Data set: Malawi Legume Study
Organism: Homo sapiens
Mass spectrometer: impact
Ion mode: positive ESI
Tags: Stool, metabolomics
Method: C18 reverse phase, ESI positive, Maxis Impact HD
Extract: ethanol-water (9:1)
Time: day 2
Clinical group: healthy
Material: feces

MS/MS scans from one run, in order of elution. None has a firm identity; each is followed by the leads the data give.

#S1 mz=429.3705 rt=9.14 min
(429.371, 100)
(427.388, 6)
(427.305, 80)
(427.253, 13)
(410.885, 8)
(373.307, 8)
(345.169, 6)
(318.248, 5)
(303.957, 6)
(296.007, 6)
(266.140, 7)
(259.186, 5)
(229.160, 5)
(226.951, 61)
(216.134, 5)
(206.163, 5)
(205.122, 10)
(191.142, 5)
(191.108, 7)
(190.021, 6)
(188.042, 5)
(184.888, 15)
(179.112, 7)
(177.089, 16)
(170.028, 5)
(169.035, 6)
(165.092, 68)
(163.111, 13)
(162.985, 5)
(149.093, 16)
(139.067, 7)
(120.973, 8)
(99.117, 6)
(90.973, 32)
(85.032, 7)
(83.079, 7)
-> Composition C29H49O2+; not identified further. This scan alone may not settle the call.

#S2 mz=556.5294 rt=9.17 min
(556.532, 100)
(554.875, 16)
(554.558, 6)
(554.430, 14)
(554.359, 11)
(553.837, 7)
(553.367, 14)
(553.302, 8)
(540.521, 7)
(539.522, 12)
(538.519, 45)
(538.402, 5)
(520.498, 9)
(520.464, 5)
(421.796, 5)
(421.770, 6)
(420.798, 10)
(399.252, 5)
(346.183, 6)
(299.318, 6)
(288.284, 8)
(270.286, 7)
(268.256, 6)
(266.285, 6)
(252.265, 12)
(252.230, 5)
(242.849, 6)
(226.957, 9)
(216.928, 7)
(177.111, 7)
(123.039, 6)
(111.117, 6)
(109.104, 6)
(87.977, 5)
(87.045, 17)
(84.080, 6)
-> Composition C34H70NO4+; not identified further.

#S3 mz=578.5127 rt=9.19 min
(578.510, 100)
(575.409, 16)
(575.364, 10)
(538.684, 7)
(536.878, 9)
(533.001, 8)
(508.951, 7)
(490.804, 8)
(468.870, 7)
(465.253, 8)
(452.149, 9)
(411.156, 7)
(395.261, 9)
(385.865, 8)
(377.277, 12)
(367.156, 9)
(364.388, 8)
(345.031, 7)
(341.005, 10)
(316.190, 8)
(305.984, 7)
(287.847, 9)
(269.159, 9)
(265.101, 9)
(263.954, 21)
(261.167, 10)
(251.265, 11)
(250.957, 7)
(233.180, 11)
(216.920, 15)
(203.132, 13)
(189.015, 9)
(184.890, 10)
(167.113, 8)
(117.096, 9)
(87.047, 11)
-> Composition C34H69NNaO4+; not identified further. This ion alone may not settle the call. Some main peaks are unassigned, so the spectrum may be mixed.

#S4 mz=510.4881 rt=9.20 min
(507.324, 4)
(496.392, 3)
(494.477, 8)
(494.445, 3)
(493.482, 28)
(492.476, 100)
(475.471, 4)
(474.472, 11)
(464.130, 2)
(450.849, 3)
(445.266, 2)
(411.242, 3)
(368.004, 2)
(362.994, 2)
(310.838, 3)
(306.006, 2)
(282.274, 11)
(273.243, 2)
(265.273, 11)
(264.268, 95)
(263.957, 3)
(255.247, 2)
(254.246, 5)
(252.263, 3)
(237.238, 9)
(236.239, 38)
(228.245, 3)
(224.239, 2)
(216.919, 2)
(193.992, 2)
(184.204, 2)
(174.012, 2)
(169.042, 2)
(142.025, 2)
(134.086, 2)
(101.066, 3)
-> A weak lead: Cer 32:1;O2, C32H63NO3, [M+H]+. This scan alone may not settle the call.
Peaks:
492.476 C32H62NO2+
264.268 C18H34N+
254.246 C16H32NO+

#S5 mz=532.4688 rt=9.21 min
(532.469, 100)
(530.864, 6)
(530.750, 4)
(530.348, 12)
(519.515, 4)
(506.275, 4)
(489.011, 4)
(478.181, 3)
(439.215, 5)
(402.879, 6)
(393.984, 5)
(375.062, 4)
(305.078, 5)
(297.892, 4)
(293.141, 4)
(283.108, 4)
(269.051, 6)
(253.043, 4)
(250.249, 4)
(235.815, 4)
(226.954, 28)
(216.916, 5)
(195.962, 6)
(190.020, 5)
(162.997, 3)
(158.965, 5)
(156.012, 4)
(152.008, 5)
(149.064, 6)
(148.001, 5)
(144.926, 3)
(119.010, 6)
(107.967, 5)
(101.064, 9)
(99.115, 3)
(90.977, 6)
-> Composition C32H63NNaO3+; not identified further. This ion alone may not settle the call.

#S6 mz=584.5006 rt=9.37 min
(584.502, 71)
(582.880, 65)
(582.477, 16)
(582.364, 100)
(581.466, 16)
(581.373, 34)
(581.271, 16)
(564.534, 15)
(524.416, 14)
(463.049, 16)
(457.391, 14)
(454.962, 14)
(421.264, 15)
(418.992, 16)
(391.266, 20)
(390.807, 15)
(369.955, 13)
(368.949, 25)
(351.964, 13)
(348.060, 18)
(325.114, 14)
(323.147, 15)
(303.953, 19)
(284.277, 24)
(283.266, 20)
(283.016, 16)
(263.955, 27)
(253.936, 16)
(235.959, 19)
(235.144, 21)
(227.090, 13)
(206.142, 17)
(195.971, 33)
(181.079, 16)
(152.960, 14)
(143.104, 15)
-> Composition C36H67NNaO3+; not identified further. This ion alone may not settle the call. Some main peaks are unassigned, so the spectrum may be mixed.

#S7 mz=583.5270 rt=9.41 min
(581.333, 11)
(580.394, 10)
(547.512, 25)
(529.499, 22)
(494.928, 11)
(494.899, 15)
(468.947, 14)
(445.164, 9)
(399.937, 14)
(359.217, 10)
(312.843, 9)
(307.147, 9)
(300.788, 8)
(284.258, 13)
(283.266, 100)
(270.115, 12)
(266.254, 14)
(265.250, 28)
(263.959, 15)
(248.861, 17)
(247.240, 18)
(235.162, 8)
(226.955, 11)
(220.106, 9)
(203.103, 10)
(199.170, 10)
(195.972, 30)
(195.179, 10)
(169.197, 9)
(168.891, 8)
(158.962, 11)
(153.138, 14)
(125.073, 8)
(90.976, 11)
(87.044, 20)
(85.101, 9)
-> Composition C36H71O5+; not identified further. This scan alone may not settle the call.

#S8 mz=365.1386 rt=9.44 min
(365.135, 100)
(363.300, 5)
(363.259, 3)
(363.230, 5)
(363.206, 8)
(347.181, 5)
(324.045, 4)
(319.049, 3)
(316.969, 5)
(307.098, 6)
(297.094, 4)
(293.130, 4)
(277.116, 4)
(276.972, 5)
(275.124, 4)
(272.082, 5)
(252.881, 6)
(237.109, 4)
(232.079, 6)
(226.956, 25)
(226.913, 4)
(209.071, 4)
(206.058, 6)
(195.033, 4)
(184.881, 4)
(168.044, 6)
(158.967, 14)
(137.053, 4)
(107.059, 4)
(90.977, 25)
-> Best ion formula, uncertain: C20H22NaO5+. This scan alone may not settle the call.

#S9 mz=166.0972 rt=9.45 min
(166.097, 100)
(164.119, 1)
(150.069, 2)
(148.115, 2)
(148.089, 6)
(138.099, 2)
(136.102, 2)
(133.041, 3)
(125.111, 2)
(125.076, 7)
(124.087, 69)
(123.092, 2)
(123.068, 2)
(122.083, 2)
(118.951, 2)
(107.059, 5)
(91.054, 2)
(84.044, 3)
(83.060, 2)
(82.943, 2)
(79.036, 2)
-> C8H12N3O+; most likely C8H11N3O as [M+H]+. No structure assigned. This scan alone may not settle the call.
Peaks:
166.097 C8H12N3O+ precursor
124.087 C6H10N3+

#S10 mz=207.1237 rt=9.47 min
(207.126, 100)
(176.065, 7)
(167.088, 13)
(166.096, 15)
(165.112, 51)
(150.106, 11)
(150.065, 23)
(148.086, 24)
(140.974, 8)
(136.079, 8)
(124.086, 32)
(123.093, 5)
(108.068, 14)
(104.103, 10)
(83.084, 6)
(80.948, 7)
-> Neutral losses: C2H2O to 165.112. Low-mass fragments fit 148.086 C8H10N3+.

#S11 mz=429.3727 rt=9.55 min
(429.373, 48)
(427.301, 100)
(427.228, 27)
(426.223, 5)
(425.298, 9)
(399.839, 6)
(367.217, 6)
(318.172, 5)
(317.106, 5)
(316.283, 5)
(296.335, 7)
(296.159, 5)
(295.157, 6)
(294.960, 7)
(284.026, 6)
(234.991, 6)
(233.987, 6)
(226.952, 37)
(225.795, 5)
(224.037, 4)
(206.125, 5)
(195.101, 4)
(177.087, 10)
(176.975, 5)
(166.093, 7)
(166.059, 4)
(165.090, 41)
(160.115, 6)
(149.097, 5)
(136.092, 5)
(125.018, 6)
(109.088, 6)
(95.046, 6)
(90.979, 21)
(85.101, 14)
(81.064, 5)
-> Composition C29H49O2+; not identified further. This scan alone may not settle the call. Some main peaks are unassigned, so the spectrum may be mixed.

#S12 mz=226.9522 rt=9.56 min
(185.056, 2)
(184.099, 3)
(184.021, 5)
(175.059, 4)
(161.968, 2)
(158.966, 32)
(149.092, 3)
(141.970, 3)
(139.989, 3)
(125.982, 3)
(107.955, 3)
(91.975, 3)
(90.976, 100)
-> Reads as inorganic or metal-containing ion.

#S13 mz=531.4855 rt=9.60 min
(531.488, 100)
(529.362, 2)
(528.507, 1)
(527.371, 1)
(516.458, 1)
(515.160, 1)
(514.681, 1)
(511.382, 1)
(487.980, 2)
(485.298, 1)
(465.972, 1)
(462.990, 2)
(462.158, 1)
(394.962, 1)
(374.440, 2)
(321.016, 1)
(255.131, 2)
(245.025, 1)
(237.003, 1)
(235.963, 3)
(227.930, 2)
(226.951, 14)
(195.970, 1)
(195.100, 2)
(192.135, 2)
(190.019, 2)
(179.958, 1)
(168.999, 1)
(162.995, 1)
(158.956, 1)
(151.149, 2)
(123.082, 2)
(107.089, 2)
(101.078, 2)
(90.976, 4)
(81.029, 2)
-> Composition C32H64N2NaO2+; not identified further. This ion alone may not settle the call.

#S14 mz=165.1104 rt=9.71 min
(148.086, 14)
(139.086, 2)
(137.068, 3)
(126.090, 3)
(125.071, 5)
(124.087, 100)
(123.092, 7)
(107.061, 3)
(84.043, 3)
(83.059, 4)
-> Ranked ion formulas (unconfirmed): C6H14N4Na+ (53% of fragment height).

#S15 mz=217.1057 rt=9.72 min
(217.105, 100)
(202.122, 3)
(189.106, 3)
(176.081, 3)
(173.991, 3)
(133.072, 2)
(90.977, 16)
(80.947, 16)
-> Reads as inorganic or metal-containing ion.

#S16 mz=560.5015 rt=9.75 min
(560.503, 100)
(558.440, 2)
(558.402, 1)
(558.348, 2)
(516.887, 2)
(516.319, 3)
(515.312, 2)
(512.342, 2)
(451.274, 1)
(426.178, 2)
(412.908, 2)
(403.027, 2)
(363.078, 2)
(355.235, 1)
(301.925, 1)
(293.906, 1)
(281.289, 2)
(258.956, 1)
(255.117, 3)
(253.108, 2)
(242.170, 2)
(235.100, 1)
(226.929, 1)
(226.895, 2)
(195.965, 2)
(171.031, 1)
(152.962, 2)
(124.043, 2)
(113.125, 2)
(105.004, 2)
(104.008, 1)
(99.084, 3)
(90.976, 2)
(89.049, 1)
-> Best ion formula, uncertain: C36H66NO3+. This scan alone may not settle the call.
